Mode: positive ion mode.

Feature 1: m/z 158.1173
> Mz=55.935; i=36
> Mz=56.050; i=17; label=C3H6N+ loss of C5H10O2
> Mz=69.070; i=18; label=C5H9+ loss of C3H7NO2
> Mz=86.096; i=43; label=C5H12N+ loss of C3H4O2
> Mz=90.948; i=10
> Mz=97.008; i=11
> Mz=102.055; i=18; label=C4H8NO2+ loss of C4H8
> Mz=112.076; i=11; label=C6H10NO+ loss of C2H6O
> Mz=112.112; i=100; label=C7H14N+ loss of CH2O2
> Mz=113.116; i=12
> Mz=125.003; i=25
> Mz=125.961; i=12
> Mz=128.951; i=39
> Mz=131.975; i=9
> Mz=135.946; i=19
> Mz=146.961; i=30
> Mz=153.956; i=18
> Mz=158.117; i=19; label=C8H16NO2+ precursor
-> Ion C8H16NO2+, likely [M+H]+ of C8H15NO2; structure open. Confidence 0.86. tR 4.4 min.

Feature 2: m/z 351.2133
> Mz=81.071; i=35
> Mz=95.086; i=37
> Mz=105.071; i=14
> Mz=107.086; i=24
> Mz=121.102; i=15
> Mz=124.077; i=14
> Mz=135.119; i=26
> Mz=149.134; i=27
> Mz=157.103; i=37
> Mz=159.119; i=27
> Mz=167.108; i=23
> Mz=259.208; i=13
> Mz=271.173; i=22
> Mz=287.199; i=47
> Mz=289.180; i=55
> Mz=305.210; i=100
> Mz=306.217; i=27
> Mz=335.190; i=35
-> Ion formula probably C18H32NaO5+. A better scan would help confirm this. tR 4.4 min.

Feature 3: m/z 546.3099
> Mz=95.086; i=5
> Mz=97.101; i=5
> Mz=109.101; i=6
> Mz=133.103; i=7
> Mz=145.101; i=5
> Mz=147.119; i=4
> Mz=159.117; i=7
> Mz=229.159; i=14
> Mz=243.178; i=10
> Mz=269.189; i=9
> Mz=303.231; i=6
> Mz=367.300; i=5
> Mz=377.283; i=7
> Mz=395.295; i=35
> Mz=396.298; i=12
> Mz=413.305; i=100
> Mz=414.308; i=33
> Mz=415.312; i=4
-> Ion formula probably C27H48NO8S+. tR 4.4 min.

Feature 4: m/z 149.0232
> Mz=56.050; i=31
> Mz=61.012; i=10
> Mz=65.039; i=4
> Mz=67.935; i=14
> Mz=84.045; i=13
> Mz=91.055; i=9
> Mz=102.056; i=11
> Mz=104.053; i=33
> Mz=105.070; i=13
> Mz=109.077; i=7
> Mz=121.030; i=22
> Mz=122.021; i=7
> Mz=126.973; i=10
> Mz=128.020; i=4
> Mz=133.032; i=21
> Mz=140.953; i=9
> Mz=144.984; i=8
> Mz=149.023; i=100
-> Ion formula probably C8H5O3+. May be an in-source fragment. tR 4.4 min.

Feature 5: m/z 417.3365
> Mz=81.071; i=35; label=C6H9+
> Mz=85.029; i=29; label=C4H5O2+
> Mz=95.086; i=43; label=C7H11+
> Mz=105.071; i=23
> Mz=107.087; i=34
> Mz=109.101; i=62; label=C8H13+
> Mz=121.103; i=23
> Mz=127.113; i=24
> Mz=133.103; i=30
> Mz=135.119; i=30
> Mz=145.103; i=30
> Mz=159.117; i=49; label=C12H15+
> Mz=173.136; i=27
> Mz=201.167; i=23
> Mz=381.316; i=59; label=C27H41O+ loss of 2 H2O
> Mz=399.326; i=100; label=C27H43O2+ loss of H2O
> Mz=400.333; i=29; label=C27H44O2+•
> Mz=417.340; i=40; label=C27H45O3+ precursor
-> Ion formula C27H45O3+; adduct and structure open. Likely class: Steroids and steroid derivatives. A better scan would help confirm this. Confidence 0.98. tR 4.5 min.
Chance of each structure for C27H44O3 [M+H]+: Secalciferol, C=C1CCC(O)CC1=CC=C1CCCC2(C)C1CCC2C(C)CCC(O)C(C)(C)O 18%; C=C1CCC(O)CC1=CC=C1CCCC2(C)C1CCC2C(C)CCCC(C)(O)CO 7%; Calcitriol, C=C1C(=CC=C2CCCC3(C)C2CCC3C(C)CCCC(C)(C)O)CC(O)CC1O 4%; other 71%

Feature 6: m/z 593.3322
> Mz=124.076; i=10; label=C7H10NO+
> Mz=180.102; i=100; label=C10H14NO2+
> Mz=181.105; i=11
> Mz=303.169; i=46; label=C17H23N2O3+
> Mz=304.173; i=10
> Mz=343.165; i=5; label=C19H23N2O4+
> Mz=344.172; i=6
> Mz=468.249; i=4
-> Tentatively Urobilinogen, CCC1=C(C)C(Cc2[nH]c(Cc3[nH]c(CC4NC(=O)C(C)=C4CC)c(C)c3CCC(=O)O)c(CCC(=O)O)c2C)NC1=O (C33H44N4O6, [M+H]+). Likely class: Tetrapyrroles and derivatives. Confidence 0.65. tR 4.5 min.
Chance of each structure for C33H44N4O6 [M+H]+: Urobilinogen, CCC1=C(C)C(Cc2[nH]c(Cc3[nH]c(CC4NC(=O)C(C)=C4CC)c(C)c3CCC(=O)O)c(CCC(=O)O)c2C)NC1=O 65%; CCC1=C(C)C(Cc2[nH]c(Cc3[nH]c(CC4NC(=O)C(CC)=C4C)c(C)c3CCC(=O)O)c(CCC(=O)O)c2C)NC1=O 6%; other 29%

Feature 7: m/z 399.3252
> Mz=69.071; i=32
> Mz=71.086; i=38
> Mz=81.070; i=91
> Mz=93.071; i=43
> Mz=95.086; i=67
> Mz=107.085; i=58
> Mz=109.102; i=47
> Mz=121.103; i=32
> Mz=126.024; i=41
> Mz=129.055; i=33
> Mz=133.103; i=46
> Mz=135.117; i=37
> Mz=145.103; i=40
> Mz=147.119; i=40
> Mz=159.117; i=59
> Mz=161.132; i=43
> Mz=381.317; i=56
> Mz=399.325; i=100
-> Ion formula C27H43O2+; adduct and structure open. tR 4.5 min.

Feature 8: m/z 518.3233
> Mz=95.087; i=24
> Mz=104.108; i=16
> Mz=107.087; i=19
> Mz=113.096; i=34; label=C7H13O+
> Mz=119.087; i=15
> Mz=126.022; i=36
> Mz=145.103; i=15
> Mz=159.119; i=16
> Mz=161.135; i=18
> Mz=184.076; i=17; label=C12H10NO+
> Mz=187.151; i=21
> Mz=349.289; i=49
> Mz=367.299; i=97; label=C19H44O4P+ loss of C5H6NNaO3
> Mz=368.303; i=31
> Mz=385.310; i=100
> Mz=386.315; i=26
> Mz=464.285; i=34
> Mz=465.286; i=31
-> Ion formula probably C24H50NNaO7P+. Another ion of the same compound would help confirm this. Confidence 0.54. tR 4.5 min.

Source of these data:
Sample origin: Mus musculus
MS platform: Q-Exactive
Preparation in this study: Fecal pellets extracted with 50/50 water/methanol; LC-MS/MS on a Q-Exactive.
Cage: 3
Latitude and longitude as deposited: 32.84 N, 117.26 W
Genotype: LDLR knockout
Treatment: room air control
Material: feces
Setting: On counter
Time: collection 15
Dose: 8 weeks
Medium: high-fat diet
Extract: 50/50 water/methanol
Title: Mouse Fecal Metabolites
